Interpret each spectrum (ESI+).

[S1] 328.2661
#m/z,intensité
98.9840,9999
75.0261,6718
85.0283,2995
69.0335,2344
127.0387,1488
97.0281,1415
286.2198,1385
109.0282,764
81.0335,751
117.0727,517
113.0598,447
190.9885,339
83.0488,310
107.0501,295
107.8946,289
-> Mass differences fit C3H6 to 286.2198. Fragments with one fitting formula: 85.0283 C4H5O2+. RT 1.5 min.

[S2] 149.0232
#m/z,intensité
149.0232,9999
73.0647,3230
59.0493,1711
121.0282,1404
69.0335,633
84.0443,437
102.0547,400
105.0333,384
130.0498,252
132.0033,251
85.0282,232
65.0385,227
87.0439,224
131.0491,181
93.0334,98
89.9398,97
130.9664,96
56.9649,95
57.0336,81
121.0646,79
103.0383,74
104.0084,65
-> Best ion formula, uncertain: C8H5O3+. A better scan would help confirm this. RT 1.5 min.

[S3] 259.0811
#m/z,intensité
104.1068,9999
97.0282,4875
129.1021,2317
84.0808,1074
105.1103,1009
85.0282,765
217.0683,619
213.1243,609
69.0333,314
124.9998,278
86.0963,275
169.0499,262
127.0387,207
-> Mass differences fit C6H10O5 to 97.0282. Fragments with one fitting formula: 85.0282 C4H5O2+, 84.0808 C5H10N+. RT 1.5 min.

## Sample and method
Organisms in the study include: Bacteria, Fungi
Mass spectrometer: Q Exactive Plus
Run details: material: wood shavings extract; extract: 50% methanol soak; method: reverse phase LC-MS/MS, Q Exactive Plus
Data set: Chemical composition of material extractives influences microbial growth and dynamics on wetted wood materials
